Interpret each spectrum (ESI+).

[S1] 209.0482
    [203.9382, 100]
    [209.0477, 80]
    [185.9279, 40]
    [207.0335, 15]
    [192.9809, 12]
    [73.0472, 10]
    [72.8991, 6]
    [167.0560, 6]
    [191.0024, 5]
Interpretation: Likely inorganic or metal-containing ion. A better scan would help confirm this. Estimated probability 0.78. tR 5.3 min.

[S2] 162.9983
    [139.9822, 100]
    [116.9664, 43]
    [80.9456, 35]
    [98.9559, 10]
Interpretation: Likely inorganic or metal-containing ion. Estimated probability 0.80. tR 5.3 min.

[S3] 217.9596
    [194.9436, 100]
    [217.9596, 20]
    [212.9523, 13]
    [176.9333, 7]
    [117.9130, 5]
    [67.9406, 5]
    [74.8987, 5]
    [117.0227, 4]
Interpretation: Likely inorganic or metal-containing ion. Estimated probability 0.80. tR 5.3 min.

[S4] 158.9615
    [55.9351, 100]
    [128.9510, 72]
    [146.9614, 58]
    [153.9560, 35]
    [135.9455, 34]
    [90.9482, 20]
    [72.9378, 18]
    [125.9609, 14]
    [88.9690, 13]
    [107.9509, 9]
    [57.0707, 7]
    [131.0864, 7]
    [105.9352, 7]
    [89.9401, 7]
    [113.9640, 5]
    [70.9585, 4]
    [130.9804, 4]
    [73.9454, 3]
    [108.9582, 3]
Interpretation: Likely inorganic or metal-containing ion. Estimated probability 0.80. tR 5.3 min.

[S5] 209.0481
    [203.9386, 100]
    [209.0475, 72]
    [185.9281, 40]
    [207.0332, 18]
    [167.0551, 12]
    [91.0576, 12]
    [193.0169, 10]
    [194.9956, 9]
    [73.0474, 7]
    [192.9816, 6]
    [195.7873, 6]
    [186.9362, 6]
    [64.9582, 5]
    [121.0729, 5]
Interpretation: Likely inorganic or metal-containing ion. A better scan would help confirm this. Estimated probability 0.78. tR 5.3 min.

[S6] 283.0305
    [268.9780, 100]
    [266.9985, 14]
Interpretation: Likely inorganic or metal-containing ion. Estimated probability 0.80. tR 5.3 min.

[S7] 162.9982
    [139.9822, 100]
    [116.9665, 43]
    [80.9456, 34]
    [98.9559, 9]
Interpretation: Likely inorganic or metal-containing ion. Estimated probability 0.80. tR 5.3 min.

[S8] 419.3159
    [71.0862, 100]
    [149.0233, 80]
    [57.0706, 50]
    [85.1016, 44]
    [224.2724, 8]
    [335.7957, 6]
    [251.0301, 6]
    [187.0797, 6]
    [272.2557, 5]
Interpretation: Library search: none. No confident formula. Low-mass fragments fit 85.1016 C6H13+, 71.0862 C5H11+. tR 5.4 min.

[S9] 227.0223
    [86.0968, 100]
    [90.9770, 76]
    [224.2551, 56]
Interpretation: Likely inorganic or metal-containing ion. A better scan would help confirm this. Estimated probability 0.78. tR 5.4 min.

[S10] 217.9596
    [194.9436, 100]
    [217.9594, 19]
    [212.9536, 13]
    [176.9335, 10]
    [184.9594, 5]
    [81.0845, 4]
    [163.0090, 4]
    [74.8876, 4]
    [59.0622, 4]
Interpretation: Likely inorganic or metal-containing ion. Estimated probability 0.80. tR 5.4 min.

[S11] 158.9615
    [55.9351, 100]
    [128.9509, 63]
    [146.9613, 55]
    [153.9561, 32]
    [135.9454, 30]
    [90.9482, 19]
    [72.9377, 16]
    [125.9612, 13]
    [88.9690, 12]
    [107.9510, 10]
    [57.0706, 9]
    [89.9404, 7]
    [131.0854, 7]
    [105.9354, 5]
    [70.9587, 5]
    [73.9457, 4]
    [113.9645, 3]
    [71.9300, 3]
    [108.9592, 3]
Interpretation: Likely inorganic or metal-containing ion. Estimated probability 0.80. tR 5.4 min.

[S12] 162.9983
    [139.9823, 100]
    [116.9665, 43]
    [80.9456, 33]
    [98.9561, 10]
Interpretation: Likely inorganic or metal-containing ion. Estimated probability 0.80. tR 5.4 min.

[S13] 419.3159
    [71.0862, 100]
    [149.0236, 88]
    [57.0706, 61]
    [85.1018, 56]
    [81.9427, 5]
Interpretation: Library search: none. No confident formula. Low-mass fragments fit 85.1018 C6H13+, 71.0862 C5H11+. tR 5.4 min.

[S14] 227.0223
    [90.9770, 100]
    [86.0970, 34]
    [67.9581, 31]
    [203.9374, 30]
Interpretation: Likely inorganic or metal-containing ion. Estimated probability 0.65. tR 5.4 min.

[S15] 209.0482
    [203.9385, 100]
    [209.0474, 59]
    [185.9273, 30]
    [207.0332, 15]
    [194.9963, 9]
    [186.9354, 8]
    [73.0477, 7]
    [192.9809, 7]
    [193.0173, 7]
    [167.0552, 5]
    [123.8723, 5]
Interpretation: Likely inorganic or metal-containing ion. A better scan would help confirm this. Estimated probability 0.78. tR 5.5 min.

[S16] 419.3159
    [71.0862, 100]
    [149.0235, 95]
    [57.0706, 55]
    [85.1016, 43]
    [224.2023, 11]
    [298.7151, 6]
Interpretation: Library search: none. No confident formula. Low-mass fragments fit 149.0235 C8H5O3+, 85.1016 C6H13+, 71.0862 C5H11+. Often a marker: 149.0235 (phthalate); isomers are possible. tR 5.5 min.

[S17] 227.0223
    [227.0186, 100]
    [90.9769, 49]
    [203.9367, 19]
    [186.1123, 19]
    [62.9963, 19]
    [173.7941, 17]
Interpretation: Likely inorganic or metal-containing ion. Estimated probability 0.65. tR 5.5 min.

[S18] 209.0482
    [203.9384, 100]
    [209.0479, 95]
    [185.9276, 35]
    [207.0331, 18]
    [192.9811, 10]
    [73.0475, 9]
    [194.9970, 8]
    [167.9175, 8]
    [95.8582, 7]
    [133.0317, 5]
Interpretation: Likely inorganic or metal-containing ion. Estimated probability 0.80. tR 5.6 min.

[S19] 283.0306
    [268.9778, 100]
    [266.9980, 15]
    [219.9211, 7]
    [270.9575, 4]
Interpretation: Likely inorganic or metal-containing ion. Estimated probability 0.80. tR 5.6 min.

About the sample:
Species: Nostoc punctiforme PCC 73102
Instrument: Q Exactive HF
Preparation in this study: Shaking flask cultures centrifuged; supernatant extracted by SPE, cell pellet extracted with 80% methanol; Q Exactive HF non-targeted LC-MS/MS.
Run details: setting: shaking flask culture; material: cell pellet; extract: 80% methanol
Dataset: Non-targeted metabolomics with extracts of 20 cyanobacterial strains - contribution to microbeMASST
Keywords: Cyanobacteria, Non-targeted metabolomics
